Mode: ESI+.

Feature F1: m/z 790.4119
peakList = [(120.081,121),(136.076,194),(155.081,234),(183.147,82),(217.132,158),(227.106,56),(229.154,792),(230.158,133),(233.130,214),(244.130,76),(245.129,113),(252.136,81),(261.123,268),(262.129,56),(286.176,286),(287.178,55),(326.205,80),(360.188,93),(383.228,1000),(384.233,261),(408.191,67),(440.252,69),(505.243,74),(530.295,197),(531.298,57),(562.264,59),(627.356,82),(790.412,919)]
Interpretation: Likely CCC(C)C(NC(=O)C1CCCN1C(=O)CNC(=O)C1CCCN1C(=O)C(Cc1ccccc1)NC(=O)C1CCCN1C(=O)C(N)Cc1ccc(O)cc1)C(=O)O or a close isomer (C41H55N7O9, [M+H]+). Eluted at 4.0 min.
Chance of each structure for C41H55N7O9 [M+H]+: CCC(C)C(NC(=O)C1CCCN1C(=O)CNC(=O)C1CCCN1C(=O)C(Cc1ccccc1)NC(=O)C1CCCN1C(=O)C(N)Cc1ccc(O)cc1)C(=O)O: 71%; other: 29%
Fragment ions: 120.081 C8H10N+; 136.076 C8H10NO+; 155.081 C7H11N2O2+; 229.154 C11H21N2O3+; 233.130 C13H17N2O2+; 245.129 C14H17N2O2+; 261.123 C14H17N2O3+; 790.412 C41H56N7O9+ (precursor)

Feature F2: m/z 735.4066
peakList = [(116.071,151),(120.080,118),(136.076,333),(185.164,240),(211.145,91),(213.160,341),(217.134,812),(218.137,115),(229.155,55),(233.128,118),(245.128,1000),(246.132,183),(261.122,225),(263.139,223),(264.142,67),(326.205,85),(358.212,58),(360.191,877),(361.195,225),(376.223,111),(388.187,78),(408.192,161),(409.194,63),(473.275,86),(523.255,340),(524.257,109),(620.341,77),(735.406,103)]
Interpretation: [M+H]+ of C39H54N6O8; a weak lead is CC(C)CC(N)C(=O)NC(C(=O)NC(Cc1ccc(O)cc1)C(=O)N1CCCC1C(=O)NC(Cc1ccccc1)C(=O)N1CCCC1C(=O)O)C(C)C or something close to it. Eluted at 4.0 min.
Chance of each structure for C39H54N6O8 [M+H]+: CC(C)CC(N)C(=O)NC(C(=O)NC(Cc1ccc(O)cc1)C(=O)N1CCCC1C(=O)NC(Cc1ccccc1)C(=O)N1CCCC1C(=O)O)C(C)C: 38%; CCC(C)C(NC(=O)C(N)C(C)C)C(=O)NC(Cc1ccc(O)cc1)C(=O)N1CCCC1C(=O)NC(Cc1ccccc1)C(=O)N1CCCC1C(=O)O (in silico): 3%; other: 59%
Fragment ions: 116.071 C5H10NO2+; 120.080 C8H10N+; 136.076 C8H10NO+; 185.164 C10H21N2O+; 211.145 C11H19N2O2+; 213.160 C11H21N2O2+; 217.134 C13H17N2O+; 229.155 C11H21N2O3+; 233.128 C13H17N2O2+; 245.128 C14H17N2O2+; 263.139 C14H19N2O3+; 620.341 C34H46N5O6+ (loss of C5H9NO2); 735.406 C39H55N6O8+ (precursor)

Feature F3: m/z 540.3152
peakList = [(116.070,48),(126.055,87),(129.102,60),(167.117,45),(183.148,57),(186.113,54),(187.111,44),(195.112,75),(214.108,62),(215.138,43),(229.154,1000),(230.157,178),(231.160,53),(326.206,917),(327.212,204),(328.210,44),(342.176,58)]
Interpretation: Ion formula probably C26H43N4O8+. The selected precursor is its M+1 isotope peak. Eluted at 4.1 min.

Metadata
Source given for the study: environmental samples
Mass spectrometer: maXis
Study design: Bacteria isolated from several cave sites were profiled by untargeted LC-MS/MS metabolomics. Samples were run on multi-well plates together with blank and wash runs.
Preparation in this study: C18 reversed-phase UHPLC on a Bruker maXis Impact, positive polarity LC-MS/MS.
Setting: cave
Material: bacterial isolate
Data set: Cave Bacteria Metabolic Profiling
